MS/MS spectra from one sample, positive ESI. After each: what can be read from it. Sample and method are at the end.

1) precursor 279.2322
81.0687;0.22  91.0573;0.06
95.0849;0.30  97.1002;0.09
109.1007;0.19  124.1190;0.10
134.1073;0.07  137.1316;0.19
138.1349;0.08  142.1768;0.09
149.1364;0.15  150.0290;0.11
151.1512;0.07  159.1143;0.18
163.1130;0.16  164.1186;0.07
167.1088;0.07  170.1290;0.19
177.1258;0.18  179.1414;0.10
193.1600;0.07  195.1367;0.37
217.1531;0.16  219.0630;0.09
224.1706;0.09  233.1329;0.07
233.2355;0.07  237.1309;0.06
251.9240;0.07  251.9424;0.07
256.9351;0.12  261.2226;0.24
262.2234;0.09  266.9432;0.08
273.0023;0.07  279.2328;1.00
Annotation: Composition C18H31O2+; not identified further. Retention time: 539 s.

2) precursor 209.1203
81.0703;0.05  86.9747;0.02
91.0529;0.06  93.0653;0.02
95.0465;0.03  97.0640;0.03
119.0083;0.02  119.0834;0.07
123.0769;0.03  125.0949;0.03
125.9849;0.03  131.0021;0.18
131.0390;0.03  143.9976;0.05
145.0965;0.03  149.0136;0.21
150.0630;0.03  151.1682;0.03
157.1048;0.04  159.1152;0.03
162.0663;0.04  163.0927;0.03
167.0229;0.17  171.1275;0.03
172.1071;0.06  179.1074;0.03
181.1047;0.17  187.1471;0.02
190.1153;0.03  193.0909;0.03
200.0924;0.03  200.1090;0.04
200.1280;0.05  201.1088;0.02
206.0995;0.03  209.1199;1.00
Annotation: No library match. No confident formula. Retention time: 530 s.

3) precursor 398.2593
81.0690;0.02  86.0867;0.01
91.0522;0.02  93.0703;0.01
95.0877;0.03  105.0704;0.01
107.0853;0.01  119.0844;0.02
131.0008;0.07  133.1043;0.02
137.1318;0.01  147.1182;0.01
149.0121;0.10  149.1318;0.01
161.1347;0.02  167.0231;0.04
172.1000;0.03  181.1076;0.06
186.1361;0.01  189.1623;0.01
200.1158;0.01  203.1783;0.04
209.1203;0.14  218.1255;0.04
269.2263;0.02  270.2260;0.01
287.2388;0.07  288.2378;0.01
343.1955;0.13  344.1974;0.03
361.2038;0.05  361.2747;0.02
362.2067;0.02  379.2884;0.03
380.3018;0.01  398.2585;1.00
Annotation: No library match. No confident formula. Small ions: 147.1182 C11H15+, 107.0853 C8H11+, 105.0704 C8H9+, 93.0703 C7H9+. Retention time: 528 s.

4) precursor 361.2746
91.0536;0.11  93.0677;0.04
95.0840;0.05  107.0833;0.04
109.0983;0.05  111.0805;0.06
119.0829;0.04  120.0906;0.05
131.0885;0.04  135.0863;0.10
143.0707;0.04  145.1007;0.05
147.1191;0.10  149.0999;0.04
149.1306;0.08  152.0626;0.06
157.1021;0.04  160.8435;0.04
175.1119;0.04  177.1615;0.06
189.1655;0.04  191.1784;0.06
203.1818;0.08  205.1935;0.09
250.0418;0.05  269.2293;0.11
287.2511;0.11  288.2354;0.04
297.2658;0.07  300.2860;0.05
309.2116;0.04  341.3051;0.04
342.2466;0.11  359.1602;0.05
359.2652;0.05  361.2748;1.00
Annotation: Best ion formula, uncertain: C23H37O3+. This scan alone may not settle the call. Retention time: 530 s.

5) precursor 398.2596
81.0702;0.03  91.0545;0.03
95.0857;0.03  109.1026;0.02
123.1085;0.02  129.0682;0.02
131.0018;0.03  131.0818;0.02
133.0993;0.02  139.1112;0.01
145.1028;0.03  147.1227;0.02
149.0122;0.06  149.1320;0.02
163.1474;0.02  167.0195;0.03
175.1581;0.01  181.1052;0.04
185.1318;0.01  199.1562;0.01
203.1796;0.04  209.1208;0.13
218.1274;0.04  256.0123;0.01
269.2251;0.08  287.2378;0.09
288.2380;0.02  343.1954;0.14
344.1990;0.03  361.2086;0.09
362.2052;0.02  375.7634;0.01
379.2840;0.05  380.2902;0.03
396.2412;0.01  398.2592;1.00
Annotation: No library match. No confident formula. Small ions: 95.0857 C7H11+, 91.0545 C7H7+, 81.0702 C6H9+. Possible markers: 91.0545 (benzyl or tropylium). Retention time: 530 s.

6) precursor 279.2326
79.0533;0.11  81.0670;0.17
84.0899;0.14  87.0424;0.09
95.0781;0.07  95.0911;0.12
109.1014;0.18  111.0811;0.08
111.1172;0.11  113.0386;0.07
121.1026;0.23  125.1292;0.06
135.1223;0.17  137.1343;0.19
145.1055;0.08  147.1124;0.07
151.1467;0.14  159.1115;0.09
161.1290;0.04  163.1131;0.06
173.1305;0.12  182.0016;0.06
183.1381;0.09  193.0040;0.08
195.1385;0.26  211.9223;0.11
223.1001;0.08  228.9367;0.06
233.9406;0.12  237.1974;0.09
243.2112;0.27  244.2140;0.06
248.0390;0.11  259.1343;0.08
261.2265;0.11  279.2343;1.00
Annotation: Composition C18H31O2+; not identified further. Retention time: 539 s.

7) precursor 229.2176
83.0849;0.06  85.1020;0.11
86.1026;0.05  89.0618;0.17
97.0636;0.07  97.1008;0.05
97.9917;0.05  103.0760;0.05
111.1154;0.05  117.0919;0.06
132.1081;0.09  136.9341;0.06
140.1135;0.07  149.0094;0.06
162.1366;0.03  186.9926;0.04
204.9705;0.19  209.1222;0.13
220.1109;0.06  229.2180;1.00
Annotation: Best ion formula, uncertain: C14H29O2+. This scan alone may not settle the call. Retention time: 538 s.

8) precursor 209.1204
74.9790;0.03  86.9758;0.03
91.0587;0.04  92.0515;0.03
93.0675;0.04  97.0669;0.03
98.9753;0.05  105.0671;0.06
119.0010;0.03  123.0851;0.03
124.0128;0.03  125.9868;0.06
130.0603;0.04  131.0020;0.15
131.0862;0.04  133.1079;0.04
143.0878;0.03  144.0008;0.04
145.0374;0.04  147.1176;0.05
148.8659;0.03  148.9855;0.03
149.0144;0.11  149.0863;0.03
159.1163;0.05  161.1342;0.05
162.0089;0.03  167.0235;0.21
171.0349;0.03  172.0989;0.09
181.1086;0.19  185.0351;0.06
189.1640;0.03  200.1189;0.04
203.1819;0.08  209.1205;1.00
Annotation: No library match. No confident formula. Retention time: 526 s.

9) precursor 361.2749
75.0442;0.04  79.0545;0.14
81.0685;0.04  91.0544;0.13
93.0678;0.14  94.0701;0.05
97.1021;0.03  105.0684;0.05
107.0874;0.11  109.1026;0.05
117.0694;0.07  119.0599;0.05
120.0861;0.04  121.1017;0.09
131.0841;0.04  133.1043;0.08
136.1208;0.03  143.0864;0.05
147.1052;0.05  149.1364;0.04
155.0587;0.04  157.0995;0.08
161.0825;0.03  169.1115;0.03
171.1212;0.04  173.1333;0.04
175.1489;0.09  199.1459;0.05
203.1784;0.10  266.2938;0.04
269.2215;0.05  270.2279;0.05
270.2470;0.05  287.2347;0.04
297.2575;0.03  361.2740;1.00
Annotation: Composition C23H37O3+; not identified further. Retention time: 529 s.

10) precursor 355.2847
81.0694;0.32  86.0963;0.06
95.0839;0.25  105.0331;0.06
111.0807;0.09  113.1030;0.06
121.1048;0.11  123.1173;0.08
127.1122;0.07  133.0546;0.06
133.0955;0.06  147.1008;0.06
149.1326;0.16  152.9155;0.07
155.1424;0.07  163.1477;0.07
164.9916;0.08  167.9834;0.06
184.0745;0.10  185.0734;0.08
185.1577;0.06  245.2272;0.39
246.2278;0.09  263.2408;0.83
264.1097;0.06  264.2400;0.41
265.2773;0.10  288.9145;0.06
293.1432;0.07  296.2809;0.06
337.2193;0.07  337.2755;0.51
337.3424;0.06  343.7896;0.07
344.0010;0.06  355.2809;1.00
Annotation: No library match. No confident formula. Precursor loses H2O to 337.2755. Small ions: 163.1477 C12H19+, 149.1326 C11H17+, 123.1173 C9H15+, 86.0963 C5H12N+, 81.0694 C6H9+. Retention time: 533 s.

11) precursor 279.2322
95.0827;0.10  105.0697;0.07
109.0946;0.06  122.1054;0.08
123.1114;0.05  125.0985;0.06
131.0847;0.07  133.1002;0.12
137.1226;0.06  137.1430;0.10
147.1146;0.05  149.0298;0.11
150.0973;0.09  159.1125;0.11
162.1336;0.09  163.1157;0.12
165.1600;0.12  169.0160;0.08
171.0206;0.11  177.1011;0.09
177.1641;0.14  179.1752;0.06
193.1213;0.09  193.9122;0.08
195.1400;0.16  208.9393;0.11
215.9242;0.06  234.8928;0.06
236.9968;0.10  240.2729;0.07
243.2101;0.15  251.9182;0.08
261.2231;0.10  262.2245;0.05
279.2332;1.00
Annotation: Composition C18H31O2+; not identified further. Retention time: 542 s.

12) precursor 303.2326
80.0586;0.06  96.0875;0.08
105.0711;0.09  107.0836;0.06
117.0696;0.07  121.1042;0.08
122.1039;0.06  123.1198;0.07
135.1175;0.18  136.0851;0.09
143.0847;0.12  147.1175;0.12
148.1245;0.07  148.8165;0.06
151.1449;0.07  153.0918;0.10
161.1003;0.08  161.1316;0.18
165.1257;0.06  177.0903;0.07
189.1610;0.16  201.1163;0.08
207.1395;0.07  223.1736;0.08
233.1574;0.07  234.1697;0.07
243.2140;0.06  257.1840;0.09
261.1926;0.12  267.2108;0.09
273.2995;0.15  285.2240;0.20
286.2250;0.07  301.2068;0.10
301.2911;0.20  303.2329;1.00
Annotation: Composition C20H31O2+; not identified further. Retention time: 534 s.

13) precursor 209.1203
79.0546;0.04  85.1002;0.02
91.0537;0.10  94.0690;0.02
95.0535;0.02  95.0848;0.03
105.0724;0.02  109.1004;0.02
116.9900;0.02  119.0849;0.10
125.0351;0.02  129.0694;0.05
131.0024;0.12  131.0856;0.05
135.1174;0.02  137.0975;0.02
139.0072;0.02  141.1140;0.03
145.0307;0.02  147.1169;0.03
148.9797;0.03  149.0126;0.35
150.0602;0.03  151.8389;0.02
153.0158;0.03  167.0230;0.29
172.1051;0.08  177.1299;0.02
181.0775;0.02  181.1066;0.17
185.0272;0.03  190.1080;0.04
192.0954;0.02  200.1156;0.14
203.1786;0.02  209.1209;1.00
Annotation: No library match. No confident formula. Retention time: 529 s.

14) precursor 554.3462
81.9539;0.07  95.0898;0.06
106.0501;0.23 [C3H8NO3+]  111.1209;0.06
117.0883;0.06  119.0830;0.06
123.1253;0.08  133.9789;0.06
155.0093;0.19  166.9493;0.05
168.0025;0.08  185.0814;0.05 [C9H13O4+]
236.9787;0.05 [C6H6O8P+]  237.1941;0.07
297.1733;0.07  319.0702;0.06
327.2751;0.06  340.2300;0.08
341.3137;0.06  367.1924;0.06
369.2488;0.10  369.3354;1.00 [C23H45O3+ (C3H8NO6P lost)]
370.3333;0.19 [C22H44NO3+ (C4H9O6P lost)]  371.3335;0.06
382.3284;0.12  391.9443;0.06
397.4451;0.07  449.3058;0.23 [C23H46O6P+ (C3H7NO3 lost)]
494.5391;0.06  494.9395;0.06
503.2166;0.06  504.3539;0.07
525.8574;0.08  528.4966;0.07
536.3354;0.29 [C26H51NO8P+ (H2O lost)]  537.3314;0.13
Annotation: Probably LPS 20:0, C26H52NO9P, as [M+H]+. Confidence 0.79. Retention time: 546 s.

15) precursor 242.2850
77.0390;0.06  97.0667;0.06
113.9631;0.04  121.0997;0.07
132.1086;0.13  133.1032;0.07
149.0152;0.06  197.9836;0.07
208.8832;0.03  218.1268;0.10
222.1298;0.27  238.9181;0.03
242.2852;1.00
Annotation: Best ion formula, uncertain: C16H36N+. Retention time: 541 s.

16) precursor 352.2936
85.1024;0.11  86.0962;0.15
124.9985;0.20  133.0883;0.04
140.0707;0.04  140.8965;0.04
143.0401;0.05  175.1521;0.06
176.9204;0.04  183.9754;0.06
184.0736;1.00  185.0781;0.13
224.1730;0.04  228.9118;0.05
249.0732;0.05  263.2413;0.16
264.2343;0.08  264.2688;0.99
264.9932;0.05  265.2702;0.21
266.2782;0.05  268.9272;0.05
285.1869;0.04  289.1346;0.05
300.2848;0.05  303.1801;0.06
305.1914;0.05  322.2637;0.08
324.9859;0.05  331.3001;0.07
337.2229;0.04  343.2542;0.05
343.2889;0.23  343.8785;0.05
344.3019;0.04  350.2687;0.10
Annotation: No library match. No confident formula. Small ions: 86.0962 C5H12N+, 85.1024 C6H13+. Retention time: 539 s.

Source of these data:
Sample origin: Mus musculus
Acquired on: Bruker impact HD (Q-TOF)
Preparation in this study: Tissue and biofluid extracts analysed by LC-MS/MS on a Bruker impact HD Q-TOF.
Material: fetal intestine
Time: embryonic day 17.5
Treatment: poly(I:C) (maternal immune stimulation)
Project: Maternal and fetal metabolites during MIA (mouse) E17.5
